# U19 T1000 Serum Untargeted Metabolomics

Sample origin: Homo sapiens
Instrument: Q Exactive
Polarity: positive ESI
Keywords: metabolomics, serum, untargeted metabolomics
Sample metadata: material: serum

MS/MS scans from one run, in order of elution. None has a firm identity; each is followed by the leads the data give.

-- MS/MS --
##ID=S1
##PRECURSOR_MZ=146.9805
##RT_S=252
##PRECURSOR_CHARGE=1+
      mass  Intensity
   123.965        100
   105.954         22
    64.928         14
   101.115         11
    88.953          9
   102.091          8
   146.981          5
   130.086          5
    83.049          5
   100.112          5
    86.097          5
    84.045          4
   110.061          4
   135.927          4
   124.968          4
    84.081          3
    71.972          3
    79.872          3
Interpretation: Reads as inorganic or metal-containing ion. (p = 0.80)

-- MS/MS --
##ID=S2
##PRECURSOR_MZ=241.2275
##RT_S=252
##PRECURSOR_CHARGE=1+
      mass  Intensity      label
   241.227        100 C14H29N2O+ precursor
    73.040         88 C2H5N2O+ (C12H24 lost)
    61.040         12
    69.070         12 C5H9+ (C9H20N2O lost)
    83.086         10 C6H11+ (C8H18N2O lost)
   198.222          8 C13H28N+ (HNCO lost)
    97.101          8 C7H13+ (C7H16N2O lost)
   111.117          6 C8H15+ (C6H14N2O lost)
    55.055          5 C4H7+ (C10H22N2O lost)
    57.070          4 C4H9+ (C10H20N2O lost)
   113.060          4
    74.043          3
   125.133          3
    85.101          2
   100.112          2
   159.969          2
   107.085          2
Interpretation: Likely formula C14H28N2O ([M+H]+, ion C14H29N2O+). (p = 0.90).
Chance of each structure for C14H28N2O [M+H]+: 8% 4-undecylimidazolidin-2-one, CCCCCCCCCCCC1CNC(=O)N1; 7% 5,5-dipentyl-1,3-diazinan-2-one, CCCCCC1(CCCCC)CNC(=O)NC1; 4% 4,5,6-tri(propan-2-yl)-1,3-diazepan-2-one, CC(C)C1CNC(=O)NC(C(C)C)C1C(C)C; 3% CCCCCC1(CCCCC)CCNC(=O)N1 (in silico); 78% none of these

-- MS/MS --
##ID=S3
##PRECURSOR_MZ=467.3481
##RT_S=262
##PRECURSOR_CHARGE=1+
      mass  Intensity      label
   414.300        100 C26H40NO3+ (2 H2O + NH3 lost)
   415.302         25
    76.040         23 C2H6NO2+
   262.923         16
   201.164         15  C15H21+
   158.081         15 C7H12NO3+
    64.978         14
   339.268         13 C24H35O+ (C2H12N2O4 lost)
   321.258         11 C24H33+ (C2H14N2O5 lost)
   149.133         10  C11H17+
   161.132         10  C12H17+
   135.117          9  C10H15+
   128.954          9
   432.311          8 C26H42NO4+ (H2O + NH3 lost)
   135.003          8 C2H3N2O5+
   121.101          8   C9H13+
   433.316          7
   194.936          7
    91.892          7
   175.148          7  C13H19+
   238.143          6 C13H20NO3+
   240.797          6
   189.164          6  C14H21+
   447.008          5
   175.112          5 C12H15O+
   205.982          5
    99.969          5
   350.051          5
Interpretation: Likely Glycoursodeoxycholic acid, CC(CCC(=O)NCC(=O)O)C1CCC2C3C(O)CC4CC(O)CCC4(C)C3CCC12C or a close isomer (C26H43NO5, [M+NH4]+). Likely class: Steroids and steroid derivatives. (p = 0.82).
Chance of each structure for C26H43NO5 [M+NH4]+: 30% glycodeoxycholic acid, CC(CCC(=O)NCC(=O)O)C1CCC2C3CCC4CC(O)CCC4(C)C3CC(O)C12C; 12% Glycoursodeoxycholic acid, CC(CCC(=O)NCC(=O)O)C1CCC2C3C(O)CC4CC(O)CCC4(C)C3CCC12C; 7% Glycohyodeoxycholic acid, CC(CCC(=O)NCC(=O)O)C1CCC2C3CC(O)C4CC(O)CCC4(C)C3CCC12C; 51% none of these

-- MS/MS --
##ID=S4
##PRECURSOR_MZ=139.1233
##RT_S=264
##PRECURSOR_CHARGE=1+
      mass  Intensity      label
   139.123        100 C8H15N2+ precursor
    74.097         21 C4H12N+ (C4H3N lost)
    56.965         11
   113.964         10
    97.076          9 C5H9N2+ (C3H6 lost)
    98.097          8 C6H12N+ (C2H3N lost)
   116.972          7
    72.937          5
   111.968          5
    70.065          5 C4H8N+ (C4H7N lost)
   111.092          4 C6H11N2+ (C2H4 lost)
    81.034          3
    96.081          3 C6H10N+ (C2H5N lost)
   111.055          2
    56.943          2
   125.108          2 C7H13N2+ (CH2 lost)
   114.089          2
    90.948          2
    80.948          2
   131.974          2
   112.100          2
    72.081          2 C4H10N+ (C4H5N lost)
    91.892          1
    98.961          1
    88.953          1
    70.942          1
   116.986          1
    95.061          1 C5H7N2+ (C3H8 lost)
Interpretation: Best ion formula, uncertain: C8H15N2+. A better scan would help confirm this. (p = 0.72)

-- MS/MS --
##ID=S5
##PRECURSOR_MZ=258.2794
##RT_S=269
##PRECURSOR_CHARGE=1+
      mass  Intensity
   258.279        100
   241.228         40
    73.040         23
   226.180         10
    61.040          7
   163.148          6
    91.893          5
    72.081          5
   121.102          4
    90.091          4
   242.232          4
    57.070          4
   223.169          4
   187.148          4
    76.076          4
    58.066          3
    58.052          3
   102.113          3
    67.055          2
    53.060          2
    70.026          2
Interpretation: Best ion formula, uncertain: C16H36NO+. A better scan would help confirm this.

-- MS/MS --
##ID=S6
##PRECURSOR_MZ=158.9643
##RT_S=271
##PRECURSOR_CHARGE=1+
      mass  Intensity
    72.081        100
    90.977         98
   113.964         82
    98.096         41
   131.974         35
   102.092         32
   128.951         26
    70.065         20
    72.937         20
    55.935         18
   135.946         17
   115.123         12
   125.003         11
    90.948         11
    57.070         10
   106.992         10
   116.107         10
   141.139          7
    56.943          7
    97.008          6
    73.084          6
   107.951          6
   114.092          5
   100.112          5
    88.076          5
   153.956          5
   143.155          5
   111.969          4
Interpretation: Reads as inorganic or metal-containing ion. A better scan would help confirm this. (p = 0.78)

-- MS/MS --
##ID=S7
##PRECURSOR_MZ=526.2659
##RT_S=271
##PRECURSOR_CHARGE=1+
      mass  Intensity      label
   287.201        100 C19H27O2+
   191.107         52 C12H15O2+
   205.123         46 C13H17O2+
   141.019         46  C6H5O4+
   245.154         27 C16H21O2+
   463.232         25 C25H35O8+ (CH5NO2 lost)
   288.204         17
    85.029         14  C4H5O2+
   464.235         11
   113.023          9  C5H5O3+
   159.029          9  C6H7O5+
   165.091          9 C10H13O2+
   217.122          7 C14H17O2+
   149.060          7  C9H9O2+
   206.126          7
    91.891          6
   163.076          5 C10H11O2+
   381.657          4
    73.029          4  C3H5O2+
   519.142          4
   120.862          4
   515.897          4
   175.076          4
   310.882          4
    95.013          4
   122.888          4
   285.187          4
   182.200          3
Interpretation: Likely formula C26H36O10 ([M+NH4]+, ion C26H40NO10+). Likely class: Prenol lipids. (p = 0.87)

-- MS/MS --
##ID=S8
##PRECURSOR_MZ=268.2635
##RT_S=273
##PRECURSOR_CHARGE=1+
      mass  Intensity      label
   268.263        100 C17H34NO+ precursor
    83.086         74 C6H11+ (C11H23NO lost)
    69.070         70 C5H9+ (C12H25NO lost)
   226.252         39 C15H32N+ (C2H2O lost)
    97.101         33 C7H13+ (C10H21NO lost)
   111.117         31 C8H15+ (C9H19NO lost)
    60.045         28  C2H6NO+
    90.977         27
    55.055         23    C4H7+
    80.948         21
    57.070         19    C4H9+
    85.101         17 C6H13+ (C11H21NO lost)
    73.040         16
   209.118         10
   125.132         10 C9H17+ (C8H17NO lost)
    71.086          9 C5H11+ (C12H23NO lost)
    81.070          9 C6H9+ (C11H25NO lost)
    72.081          8 C4H10N+ (C13H24O lost)
   153.197          8
    75.025          8
   154.812          7
   131.034          7
    70.054          7
    96.937          7
    50.929          5
Interpretation: Composition C17H34NO+; not identified further. A better scan would help confirm this. (p = 0.98)

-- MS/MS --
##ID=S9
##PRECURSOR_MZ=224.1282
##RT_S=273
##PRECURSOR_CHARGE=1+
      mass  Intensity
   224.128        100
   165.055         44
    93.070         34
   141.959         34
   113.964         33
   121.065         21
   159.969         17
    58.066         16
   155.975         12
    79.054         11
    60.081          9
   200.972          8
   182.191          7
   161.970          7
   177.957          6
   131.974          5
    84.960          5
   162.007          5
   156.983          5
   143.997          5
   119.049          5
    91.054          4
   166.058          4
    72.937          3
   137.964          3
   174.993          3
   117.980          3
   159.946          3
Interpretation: Composition C12H18NO3+; not identified further.

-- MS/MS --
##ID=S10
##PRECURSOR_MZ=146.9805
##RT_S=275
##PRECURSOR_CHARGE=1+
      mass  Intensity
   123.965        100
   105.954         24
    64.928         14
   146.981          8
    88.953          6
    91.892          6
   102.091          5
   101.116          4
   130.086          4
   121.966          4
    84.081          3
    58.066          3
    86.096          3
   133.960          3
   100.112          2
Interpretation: Reads as inorganic or metal-containing ion. (p = 0.80)

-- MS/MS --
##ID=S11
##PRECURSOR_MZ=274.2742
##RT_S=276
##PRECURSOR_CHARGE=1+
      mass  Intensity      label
   274.274        100 C16H36NO2+ precursor
    90.977         11
   106.086          8
    88.076          7
   256.263          5 C16H34NO+ (H2O lost)
   102.091          4
    91.890          4
    80.948          3
   140.068          3
   210.951          3
   109.101          2 C8H13+ (C8H23NO2 lost)
   270.053          2
    57.070          2    C4H9+
   135.130          2
    72.045          2
    80.053          2
Interpretation: Composition C16H36NO2+; not identified further. Likely class: Fatty Acyls. (p = 1.00)

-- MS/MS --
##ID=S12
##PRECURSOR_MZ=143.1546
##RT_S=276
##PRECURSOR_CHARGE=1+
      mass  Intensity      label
   114.115        100
   100.112         91 C6H14N+ (C2H5N lost)
    84.960         67
   121.966         59
    72.081         25 C4H10N+ (C4H9N lost)
    79.018         18
   143.154         16 C8H19N2+ precursor
   103.956         12
   102.970          9
    85.076          8 C4H9N2+ (C4H10 lost)
    88.023          8
   115.119          6
    62.929          6
   101.071          6
    70.013          6
   101.115          5
    86.096          4 C5H12N+ (C3H7N lost)
   116.972          4
    98.097          3
    58.066          3
   120.981          3
    55.055          2
   113.107          2
    56.965          2
    91.891          2
   115.123          2
Interpretation: Likely formula C8H18N2 ([M+H]+, ion C8H19N2+). (p = 0.74)

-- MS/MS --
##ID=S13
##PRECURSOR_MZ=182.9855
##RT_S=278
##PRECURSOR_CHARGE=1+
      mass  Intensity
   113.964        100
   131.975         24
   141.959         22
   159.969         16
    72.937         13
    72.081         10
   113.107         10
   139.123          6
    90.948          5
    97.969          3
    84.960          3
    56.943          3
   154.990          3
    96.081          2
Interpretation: Reads as inorganic or metal-containing ion. (p = 0.80)

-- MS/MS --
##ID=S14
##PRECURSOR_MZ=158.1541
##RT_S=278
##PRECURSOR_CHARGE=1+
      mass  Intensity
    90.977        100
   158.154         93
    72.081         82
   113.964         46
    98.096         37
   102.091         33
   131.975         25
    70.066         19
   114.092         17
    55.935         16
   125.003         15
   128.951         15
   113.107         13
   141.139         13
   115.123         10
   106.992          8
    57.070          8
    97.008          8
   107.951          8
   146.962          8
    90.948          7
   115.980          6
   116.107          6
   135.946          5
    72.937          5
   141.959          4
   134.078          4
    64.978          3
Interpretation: Likely formula C9H19NO ([M+H]+, ion C9H20NO+).

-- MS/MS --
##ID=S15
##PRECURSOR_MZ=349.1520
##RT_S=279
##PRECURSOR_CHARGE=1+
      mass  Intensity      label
   308.126        100 C17H19NNaO3+ (C2H3N lost)
   309.129         21
    90.977         17
    82.945         12
    89.060          3
   282.905          3
   172.918          3
   315.923          3
   176.007          3
Interpretation: Best ion formula, uncertain: C19H22N2NaO3+. This ion alone may not settle the call. (p = 0.53)

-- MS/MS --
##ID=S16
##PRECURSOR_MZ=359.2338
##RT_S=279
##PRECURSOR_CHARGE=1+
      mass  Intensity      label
    74.097        100  C4H12N+
   286.143         36 C17H20NO3+ (C4H11N lost)
    90.977         19
   201.055         17 C12H9O3+ (C9H22N2 lost)
   155.105          8
   217.000          7
   316.694          7
   341.820          7
   275.047          6
   287.148          6
   251.761          6
    70.042          5
    77.035          5
    72.967          5
    52.001          4
Interpretation: Best ion formula, uncertain: C21H31N2O3+. This ion alone may not settle the call. (p = 0.56)

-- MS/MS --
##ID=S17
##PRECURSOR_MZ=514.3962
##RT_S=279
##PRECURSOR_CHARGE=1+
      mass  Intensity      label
    59.050        100   C3H7O+
    89.060         54  C4H9O2+
   103.076         28 C5H11O2+
   159.138         28 C9H19O2+
    57.070         24    C4H9+
   133.086         11 C6H13O3+
   101.096         10  C6H13O+
   115.112          9  C7H15O+
   145.123          9 C8H17O2+
    87.044          8  C4H7O2+
    55.055          8    C4H7+
    87.080          7  C5H11O+
   104.079          6
    85.065          6   C5H9O+
   101.060          4  C5H9O2+
   249.086          4
   290.210          4
    97.061          4
   270.882          4
   296.736          4
   217.180          4
   445.527          4
   134.089          4
    73.065          3
   229.988          3
   185.156          3
    84.117          3
   112.900          3
Interpretation: Best ion formula, uncertain: C25H56NO9+. (p = 0.58)

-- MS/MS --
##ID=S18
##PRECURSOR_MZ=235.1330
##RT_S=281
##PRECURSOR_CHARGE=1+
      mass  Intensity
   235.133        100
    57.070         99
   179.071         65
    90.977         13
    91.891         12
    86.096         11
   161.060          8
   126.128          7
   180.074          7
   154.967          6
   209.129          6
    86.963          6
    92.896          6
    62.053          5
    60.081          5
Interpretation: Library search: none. Formula: undetermined. Neutral losses: C4H8 to 179.071. By mass alone: 126.128 C8H16N+, 86.096 C5H12N+, 57.070 C4H9+.

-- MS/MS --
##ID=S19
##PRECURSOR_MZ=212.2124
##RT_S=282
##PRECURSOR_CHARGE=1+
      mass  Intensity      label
   212.212        100 C12H26N3+ precursor
   141.139         74 C8H17N2+ (C4H9N lost)
   167.155         52 C10H19N2+ (C2H7N lost)
   100.112         45 C6H14N+ (C6H12N2 lost)
    96.081         44 C6H10N+ (C6H16N2 lost)
   126.128         40 C8H16N+ (C4H10N2 lost)
    72.081         36 C4H10N+ (C8H16N2 lost)
    82.945         33
    88.953         31
    98.097         30 C6H12N+ (C6H14N2 lost)
    88.076         30
   147.990         23
    97.101         20 C7H13+ (C5H13N3 lost)
   170.190         19 C11H24N+ (CH2N2 lost)
    73.040         19
   169.170         19 C10H21N2+ (C2H5N lost)
   129.980         19
    69.070         16 C5H9+ (C7H17N3 lost)
   124.112         15 C8H14N+ (C4H12N2 lost)
    83.086         15 C6H11+ (C6H15N3 lost)
   170.154         15
    89.060         14
    95.086         13 C7H11+ (C5H15N3 lost)
    70.065         13 C4H8N+ (C8H18N2 lost)
   149.941         13
   112.100         13
   142.123         11
   101.936         11
Interpretation: Likely formula C12H25N3 ([M+H]+, ion C12H26N3+). (p = 0.85)
